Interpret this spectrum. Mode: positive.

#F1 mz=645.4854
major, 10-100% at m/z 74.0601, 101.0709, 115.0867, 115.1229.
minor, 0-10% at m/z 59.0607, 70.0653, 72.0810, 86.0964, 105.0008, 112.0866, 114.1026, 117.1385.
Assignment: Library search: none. Formula: undetermined. Small ions: 117.1385 C6H17N2+, 115.1229 C6H15N2+, 115.0867 C5H11N2O+, 101.0709 C4H9N2O+, 86.0964 C5H12N+, 74.0601 C3H8NO+, 72.0810 C4H10N+, 70.0653 C4H8N+. It comes off at 583 s.

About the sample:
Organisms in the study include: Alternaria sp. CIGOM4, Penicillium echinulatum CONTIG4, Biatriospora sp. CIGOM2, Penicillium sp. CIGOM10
Instrument: Q Exactive Plus
Material: rice culture organic extract
Title: CIGOM SELECTED 15 g 20210726 MASSIVE
Repository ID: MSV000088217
